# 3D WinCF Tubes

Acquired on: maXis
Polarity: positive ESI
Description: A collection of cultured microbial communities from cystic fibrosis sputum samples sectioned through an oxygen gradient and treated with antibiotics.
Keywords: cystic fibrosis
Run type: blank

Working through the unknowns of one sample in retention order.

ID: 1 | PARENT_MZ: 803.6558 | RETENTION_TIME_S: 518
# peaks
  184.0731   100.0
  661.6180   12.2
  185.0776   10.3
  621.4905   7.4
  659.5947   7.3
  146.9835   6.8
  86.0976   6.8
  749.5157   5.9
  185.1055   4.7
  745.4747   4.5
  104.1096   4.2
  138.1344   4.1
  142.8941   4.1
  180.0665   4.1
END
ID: Ion formula probably C45H92N2O7P+. A better scan would help confirm this. (p = 0.67).
Peaks: 146.9835 C4H4O4P+; 621.4905 C33H70N2O6P+

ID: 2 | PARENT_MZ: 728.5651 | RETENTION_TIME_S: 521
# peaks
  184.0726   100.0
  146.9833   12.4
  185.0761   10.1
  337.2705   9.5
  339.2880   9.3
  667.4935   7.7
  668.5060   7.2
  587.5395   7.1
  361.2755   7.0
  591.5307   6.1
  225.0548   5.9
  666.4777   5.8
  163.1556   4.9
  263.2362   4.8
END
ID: Ion formula probably C41H79NO7P+. A better scan would help confirm this. (p = 0.68).
Peaks: 146.9833 C4H4O4P+; 225.0548 C14H9O3+; 263.2362 C18H31O+; 337.2705 C21H37O3+; 339.2880 C21H39O3+; 587.5395 C39H71O3+; 591.5307 C38H71O4+; 666.4777 C38H69NO6P+ loss of C3H10O

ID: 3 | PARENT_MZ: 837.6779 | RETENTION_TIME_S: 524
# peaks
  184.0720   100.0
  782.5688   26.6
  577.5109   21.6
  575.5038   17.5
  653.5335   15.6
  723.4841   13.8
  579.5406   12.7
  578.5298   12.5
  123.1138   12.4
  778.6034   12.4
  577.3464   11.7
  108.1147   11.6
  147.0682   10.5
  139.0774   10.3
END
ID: Ion formula probably C49H94N2O6P+. A better scan would help confirm this. (p = 0.71).
Peaks: 653.5335 C38H74N2O4P+; 778.6034 C46H85NO6P+ loss of C3H9N

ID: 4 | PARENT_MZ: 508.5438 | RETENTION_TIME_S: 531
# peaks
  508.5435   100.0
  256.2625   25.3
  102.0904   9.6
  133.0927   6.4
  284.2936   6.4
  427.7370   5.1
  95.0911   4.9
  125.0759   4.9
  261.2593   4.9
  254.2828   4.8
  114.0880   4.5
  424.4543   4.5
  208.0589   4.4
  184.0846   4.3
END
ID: Ion formula probably C34H70NO+. A better scan would help confirm this.

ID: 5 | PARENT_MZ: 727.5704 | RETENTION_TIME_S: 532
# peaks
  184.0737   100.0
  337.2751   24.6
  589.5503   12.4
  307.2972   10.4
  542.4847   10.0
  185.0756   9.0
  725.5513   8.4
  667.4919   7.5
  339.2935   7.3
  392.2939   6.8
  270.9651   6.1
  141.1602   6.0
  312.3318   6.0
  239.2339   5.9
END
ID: Tentatively the lipid SM 36:3;O2 (C41H79N2O6P, [M+H]+). (p = 0.57).
Peaks: 307.2972 C21H39O+

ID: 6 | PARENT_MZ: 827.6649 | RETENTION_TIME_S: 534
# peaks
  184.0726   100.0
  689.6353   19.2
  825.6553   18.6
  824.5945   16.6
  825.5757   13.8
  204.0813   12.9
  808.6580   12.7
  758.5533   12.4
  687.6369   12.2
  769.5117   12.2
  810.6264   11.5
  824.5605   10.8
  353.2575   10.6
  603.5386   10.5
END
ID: Ion formula probably C47H92N2O7P+.
Peaks: 204.0813 C15H10N+

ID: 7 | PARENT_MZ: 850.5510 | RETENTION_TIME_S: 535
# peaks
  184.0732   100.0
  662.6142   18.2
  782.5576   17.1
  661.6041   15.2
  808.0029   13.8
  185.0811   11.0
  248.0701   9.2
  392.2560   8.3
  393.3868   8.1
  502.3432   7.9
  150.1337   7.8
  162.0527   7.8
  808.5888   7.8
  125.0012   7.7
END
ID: Ion formula probably C47H81NO10P+. This spectrum alone may not be enough to confirm it. (p = 0.66).
Peaks: 185.0811 C9H13O4+; 248.0701 C16H10NO2+; 502.3432 C30H49NO3P+

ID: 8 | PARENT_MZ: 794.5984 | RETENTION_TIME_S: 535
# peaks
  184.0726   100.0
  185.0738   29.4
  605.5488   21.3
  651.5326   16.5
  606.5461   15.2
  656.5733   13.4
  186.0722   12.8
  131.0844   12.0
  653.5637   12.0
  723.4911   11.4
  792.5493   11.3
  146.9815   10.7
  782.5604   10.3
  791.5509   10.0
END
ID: Ion C46H85NO7P+, likely [M+H]+ of C46H84NO7P; structure open. A better scan would help confirm this. (p = 0.79).
Peaks: 131.0844 C10H11+; 605.5488 C39H73O4+; 606.5461 C38H72NO4+; 656.5733 C39H79NO4P+

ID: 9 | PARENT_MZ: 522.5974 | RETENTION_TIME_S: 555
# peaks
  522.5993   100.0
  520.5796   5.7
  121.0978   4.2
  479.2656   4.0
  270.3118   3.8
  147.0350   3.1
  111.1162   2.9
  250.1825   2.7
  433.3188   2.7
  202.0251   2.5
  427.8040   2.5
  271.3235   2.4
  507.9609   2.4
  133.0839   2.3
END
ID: Ion formula probably C36H76N+.

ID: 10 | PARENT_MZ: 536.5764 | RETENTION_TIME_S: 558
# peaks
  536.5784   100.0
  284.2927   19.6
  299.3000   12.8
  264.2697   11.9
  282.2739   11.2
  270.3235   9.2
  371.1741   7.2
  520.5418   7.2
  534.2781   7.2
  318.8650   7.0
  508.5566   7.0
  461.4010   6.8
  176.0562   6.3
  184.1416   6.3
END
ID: Ion formula probably C36H74NO+.

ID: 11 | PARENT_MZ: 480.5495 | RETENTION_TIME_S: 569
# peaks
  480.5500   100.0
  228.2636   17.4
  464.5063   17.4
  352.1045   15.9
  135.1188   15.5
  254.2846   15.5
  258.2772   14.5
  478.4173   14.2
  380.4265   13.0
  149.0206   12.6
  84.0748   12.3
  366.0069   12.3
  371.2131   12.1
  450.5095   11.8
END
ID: Ion formula probably C33H70N+. Much of the strong signal is not assigned to this ion.

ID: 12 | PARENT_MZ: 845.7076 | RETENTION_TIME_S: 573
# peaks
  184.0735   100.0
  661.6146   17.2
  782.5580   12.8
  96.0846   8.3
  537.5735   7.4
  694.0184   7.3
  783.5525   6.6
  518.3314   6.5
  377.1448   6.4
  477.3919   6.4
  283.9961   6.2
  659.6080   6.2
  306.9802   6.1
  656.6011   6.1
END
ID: Likely the lipid PC O-40:2 (C48H94NO7P, [M+NH4]+). (p = 0.74).
Peaks: 537.5735 C35H73N2O+; 659.6080 C40H84O4P+; 661.6146 C43H81O4+

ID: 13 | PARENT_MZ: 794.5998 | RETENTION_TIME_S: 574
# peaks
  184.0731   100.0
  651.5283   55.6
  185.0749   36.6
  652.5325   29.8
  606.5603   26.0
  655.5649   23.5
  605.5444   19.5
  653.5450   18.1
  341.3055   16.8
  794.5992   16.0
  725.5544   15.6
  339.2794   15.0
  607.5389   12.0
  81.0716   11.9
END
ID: Tentatively the lipid PC O-38:5 (C46H84NO7P, [M+H]+). A better scan would help confirm this. (p = 0.63).
Peaks: 341.3055 C21H41O3+; 655.5649 C43H75O4+; 794.5992 C46H85NO7P+ (precursor)

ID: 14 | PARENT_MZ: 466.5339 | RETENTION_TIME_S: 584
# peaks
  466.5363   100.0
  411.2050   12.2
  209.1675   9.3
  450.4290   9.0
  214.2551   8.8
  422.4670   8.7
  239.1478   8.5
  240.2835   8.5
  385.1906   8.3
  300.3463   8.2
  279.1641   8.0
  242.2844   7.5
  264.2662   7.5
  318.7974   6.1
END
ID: Ion formula probably C32H68N+. A better scan would help confirm this.

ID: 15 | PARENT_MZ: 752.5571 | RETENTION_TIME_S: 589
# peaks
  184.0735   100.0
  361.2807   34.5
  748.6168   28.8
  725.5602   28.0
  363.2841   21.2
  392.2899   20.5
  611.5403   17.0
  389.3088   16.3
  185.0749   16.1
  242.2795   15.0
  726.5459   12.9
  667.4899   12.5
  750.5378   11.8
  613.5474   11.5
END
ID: Ion formula probably C43H79NO7P+. Likely class: Glycerophospholipids. (p = 0.74).
Peaks: 611.5403 C41H71O3+; 726.5459 C41H77NO7P+ loss of C2H2
